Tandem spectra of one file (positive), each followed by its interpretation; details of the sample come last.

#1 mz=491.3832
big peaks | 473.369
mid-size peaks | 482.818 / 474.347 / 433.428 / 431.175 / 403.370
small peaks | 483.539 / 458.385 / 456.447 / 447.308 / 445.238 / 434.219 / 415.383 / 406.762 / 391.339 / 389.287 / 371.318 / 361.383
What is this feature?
Best ion formula, uncertain: C29H51N2O4+. RT 847 s.

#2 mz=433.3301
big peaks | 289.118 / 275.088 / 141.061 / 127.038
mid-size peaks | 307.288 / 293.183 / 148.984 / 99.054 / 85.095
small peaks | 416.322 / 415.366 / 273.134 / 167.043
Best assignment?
Best ion formula, uncertain: C27H45O4+. This scan alone may not settle the call. Some main peaks are unassigned, so the spectrum may be mixed. RT 864 s.

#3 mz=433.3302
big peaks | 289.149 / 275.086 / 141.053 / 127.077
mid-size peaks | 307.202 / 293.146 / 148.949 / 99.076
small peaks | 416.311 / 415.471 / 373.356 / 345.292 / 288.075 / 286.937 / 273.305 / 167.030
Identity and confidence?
Best ion formula, uncertain: C27H45O4+. This scan alone may not settle the call. Some main peaks are unassigned, so the spectrum may be mixed. RT 855 s.

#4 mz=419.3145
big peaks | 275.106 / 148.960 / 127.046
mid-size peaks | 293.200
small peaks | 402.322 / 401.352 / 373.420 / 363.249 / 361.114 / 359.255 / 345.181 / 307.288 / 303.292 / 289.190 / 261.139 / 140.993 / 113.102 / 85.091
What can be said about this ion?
Best ion formula, uncertain: C26H43O4+. This scan alone may not settle the call. Some main peaks are unassigned, so the spectrum may be mixed. RT 849 s.

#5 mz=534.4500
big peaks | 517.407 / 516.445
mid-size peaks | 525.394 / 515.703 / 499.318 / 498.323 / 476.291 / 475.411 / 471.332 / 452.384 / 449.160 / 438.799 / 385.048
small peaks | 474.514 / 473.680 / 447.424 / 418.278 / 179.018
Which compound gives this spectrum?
Best ion formula, uncertain: C33H60NO4+. Some main peaks are unassigned, so the spectrum may be mixed. RT 856 s.

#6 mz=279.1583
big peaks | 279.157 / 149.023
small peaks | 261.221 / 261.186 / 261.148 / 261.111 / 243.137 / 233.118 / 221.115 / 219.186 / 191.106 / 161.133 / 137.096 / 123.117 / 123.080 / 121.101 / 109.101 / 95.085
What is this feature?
C16H23O4+; most likely C16H22O4 as [M+H]+. No structure assigned. Confidence 1.00. RT 874 s.
Possible structures for C16H22O4 [M+H]+ (probability): 0.16 Dibutyl phthalate, CCCCOC(=O)c1ccccc1C(=O)OCCCC | 0.07 Octyl hydrogen phthalate, CCCCCCCCOC(=O)c1ccccc1C(=O)O | 0.05 MEHP, CCCCC(CC)COC(=O)c1ccccc1C(=O)O | 0.03 Diisobutyl phthalate, CC(C)COC(=O)c1ccccc1C(=O)OCC(C)C | 0.69 other
Peaks: 95.085 = C7H11+ | 109.101 = C8H13+ | 121.101 = C9H13+ | 123.080 = C8H11O+ | 123.117 = C9H15+ | 137.096 = C9H13O+ | 149.023 = C8H5O3+ | 161.133 = C12H17+ | 191.106 = C12H15O2+ (loss of C4H8O2) | 233.118 = C14H17O3+ (loss of C2H6O) | 243.137 = C16H19O2+ (loss of 2 H2O) | 261.148 = C16H21O3+ (loss of H2O) | 279.157 = C16H23O4+ precursor

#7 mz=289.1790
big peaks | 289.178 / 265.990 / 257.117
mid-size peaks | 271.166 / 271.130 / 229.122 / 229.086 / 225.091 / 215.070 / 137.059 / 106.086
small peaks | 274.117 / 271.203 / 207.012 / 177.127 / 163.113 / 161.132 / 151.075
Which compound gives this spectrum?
Best ion formula, uncertain: C18H25O3+. The call may need more than this one scan. RT 883 s.

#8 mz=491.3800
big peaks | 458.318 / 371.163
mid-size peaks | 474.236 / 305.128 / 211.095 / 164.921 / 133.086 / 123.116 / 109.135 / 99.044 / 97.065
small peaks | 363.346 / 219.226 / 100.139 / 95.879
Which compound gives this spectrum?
Best ion formula, uncertain: C29H51N2O4+. This scan alone may not settle the call. RT 857 s.

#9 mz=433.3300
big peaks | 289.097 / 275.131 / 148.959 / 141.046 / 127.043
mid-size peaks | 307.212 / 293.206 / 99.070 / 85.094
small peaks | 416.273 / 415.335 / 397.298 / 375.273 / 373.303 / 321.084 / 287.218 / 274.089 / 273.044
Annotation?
Best ion formula, uncertain: C27H45O4+. This scan alone may not settle the call. Some main peaks are unassigned, so the spectrum may be mixed. RT 891 s.

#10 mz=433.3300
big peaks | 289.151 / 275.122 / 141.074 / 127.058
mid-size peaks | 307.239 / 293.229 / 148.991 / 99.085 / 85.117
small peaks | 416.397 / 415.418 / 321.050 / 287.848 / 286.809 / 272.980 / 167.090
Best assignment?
Best ion formula, uncertain: C27H45O4+. This scan alone may not settle the call. Some main peaks are unassigned, so the spectrum may be mixed. RT 837 s.

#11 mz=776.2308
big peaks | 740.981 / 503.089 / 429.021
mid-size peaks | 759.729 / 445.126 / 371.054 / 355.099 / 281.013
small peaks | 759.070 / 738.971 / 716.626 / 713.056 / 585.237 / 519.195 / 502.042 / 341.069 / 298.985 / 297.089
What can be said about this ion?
Likely siloxane background ion. This scan alone may not settle the call. Confidence 0.93. RT 828 s.

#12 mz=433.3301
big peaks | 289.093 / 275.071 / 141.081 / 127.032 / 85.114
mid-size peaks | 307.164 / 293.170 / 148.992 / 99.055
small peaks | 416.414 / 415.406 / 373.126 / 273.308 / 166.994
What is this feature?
Best ion formula, uncertain: C27H45O4+. This scan alone may not settle the call. Some main peaks are unassigned, so the spectrum may be mixed. RT 846 s.

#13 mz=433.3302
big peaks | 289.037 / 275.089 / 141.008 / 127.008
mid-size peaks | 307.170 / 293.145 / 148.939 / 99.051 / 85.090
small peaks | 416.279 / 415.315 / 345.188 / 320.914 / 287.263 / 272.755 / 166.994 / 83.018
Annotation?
Best ion formula, uncertain: C27H45O4+. This scan alone may not settle the call. Some main peaks are unassigned, so the spectrum may be mixed. RT 873 s.

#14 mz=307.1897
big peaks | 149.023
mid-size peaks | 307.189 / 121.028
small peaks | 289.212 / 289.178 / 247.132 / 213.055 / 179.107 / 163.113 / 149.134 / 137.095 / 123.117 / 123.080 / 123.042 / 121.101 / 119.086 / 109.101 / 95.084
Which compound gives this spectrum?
Best ion formula, uncertain: C18H27O4+. The call may need more than this one scan. Confidence 0.68. RT 865 s.
Peaks: 121.028 = C7H5O2+ | 149.023 = C8H5O3+ | 307.189 = C18H27O4+ precursor

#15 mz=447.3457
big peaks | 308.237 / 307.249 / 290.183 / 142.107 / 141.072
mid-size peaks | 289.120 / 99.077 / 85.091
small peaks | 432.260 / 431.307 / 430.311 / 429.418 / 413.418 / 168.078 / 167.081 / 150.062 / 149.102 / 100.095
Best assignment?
Best ion formula, uncertain: C28H47O4+. Some main peaks are unassigned, so the spectrum may be mixed. RT 824 s.

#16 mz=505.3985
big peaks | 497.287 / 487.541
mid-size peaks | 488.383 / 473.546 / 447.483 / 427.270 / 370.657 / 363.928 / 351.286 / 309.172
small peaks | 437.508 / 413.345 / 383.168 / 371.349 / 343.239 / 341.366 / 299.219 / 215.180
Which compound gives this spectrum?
Best ion formula, uncertain: C30H53N2O4+. This scan alone may not settle the call. Some main peaks are unassigned, so the spectrum may be mixed. RT 894 s.

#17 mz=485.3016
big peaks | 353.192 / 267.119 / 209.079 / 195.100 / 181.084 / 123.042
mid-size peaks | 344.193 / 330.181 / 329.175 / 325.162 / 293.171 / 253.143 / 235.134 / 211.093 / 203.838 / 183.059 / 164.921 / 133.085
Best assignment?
Best ion formula, uncertain: C28H46KO4+. Another ion of the same compound would help confirm this. RT 877 s.

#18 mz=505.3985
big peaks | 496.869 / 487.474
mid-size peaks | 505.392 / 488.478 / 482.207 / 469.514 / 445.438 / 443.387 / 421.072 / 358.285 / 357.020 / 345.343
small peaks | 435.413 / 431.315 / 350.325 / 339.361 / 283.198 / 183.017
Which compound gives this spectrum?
Best ion formula, uncertain: C30H53N2O4+. This scan alone may not settle the call. Some main peaks are unassigned, so the spectrum may be mixed. RT 885 s.

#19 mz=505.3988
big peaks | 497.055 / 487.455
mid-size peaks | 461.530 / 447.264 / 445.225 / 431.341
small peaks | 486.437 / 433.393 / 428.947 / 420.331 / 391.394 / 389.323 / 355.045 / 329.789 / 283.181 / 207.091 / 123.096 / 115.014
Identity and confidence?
Best ion formula, uncertain: C30H53N2O4+. This scan alone may not settle the call. Some main peaks are unassigned, so the spectrum may be mixed. RT 877 s.

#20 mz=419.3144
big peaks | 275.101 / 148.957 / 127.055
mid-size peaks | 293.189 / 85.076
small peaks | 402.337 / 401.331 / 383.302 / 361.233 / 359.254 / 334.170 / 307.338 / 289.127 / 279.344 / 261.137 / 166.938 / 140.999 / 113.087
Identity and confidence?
Best ion formula, uncertain: C26H43O4+. This scan alone may not settle the call. Some main peaks are unassigned, so the spectrum may be mixed. RT 830 s.

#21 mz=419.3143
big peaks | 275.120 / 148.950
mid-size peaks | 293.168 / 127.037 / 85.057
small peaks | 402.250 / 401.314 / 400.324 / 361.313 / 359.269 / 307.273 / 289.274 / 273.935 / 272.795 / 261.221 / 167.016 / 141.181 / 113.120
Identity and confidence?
Ion formula C26H43O4+; adduct and structure open. This scan alone may not settle the call. Some main peaks are unassigned, so the spectrum may be mixed. RT 838 s.

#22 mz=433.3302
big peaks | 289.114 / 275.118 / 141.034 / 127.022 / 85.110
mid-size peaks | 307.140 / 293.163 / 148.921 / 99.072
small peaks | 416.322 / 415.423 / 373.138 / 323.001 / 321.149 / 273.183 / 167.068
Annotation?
Best ion formula, uncertain: C27H45O4+. This scan alone may not settle the call. Some main peaks are unassigned, so the spectrum may be mixed. RT 827 s.

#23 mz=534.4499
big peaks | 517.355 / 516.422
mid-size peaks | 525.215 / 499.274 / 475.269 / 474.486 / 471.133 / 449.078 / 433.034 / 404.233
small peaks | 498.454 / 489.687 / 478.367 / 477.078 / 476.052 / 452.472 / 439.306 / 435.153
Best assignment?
Best ion formula, uncertain: C33H60NO4+. Some main peaks are unassigned, so the spectrum may be mixed. RT 882 s.

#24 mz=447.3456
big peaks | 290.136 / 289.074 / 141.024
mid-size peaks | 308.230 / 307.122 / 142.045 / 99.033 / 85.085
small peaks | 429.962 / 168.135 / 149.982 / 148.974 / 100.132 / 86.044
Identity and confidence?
Best ion formula, uncertain: C28H47O4+. This scan alone may not settle the call. Some main peaks are unassigned, so the spectrum may be mixed. RT 877 s.

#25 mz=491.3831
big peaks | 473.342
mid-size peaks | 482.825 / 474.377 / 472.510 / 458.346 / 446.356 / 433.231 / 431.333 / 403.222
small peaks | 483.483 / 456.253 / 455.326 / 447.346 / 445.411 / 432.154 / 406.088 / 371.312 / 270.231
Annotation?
Best ion formula, uncertain: C29H51N2O4+. This scan alone may not settle the call. Some main peaks are unassigned, so the spectrum may be mixed. RT 840 s.

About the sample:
Mass spectrometer: LTQ Velos ETD
Run type: blank
Method: LC-MS/MS lipidomics, positive mode
Data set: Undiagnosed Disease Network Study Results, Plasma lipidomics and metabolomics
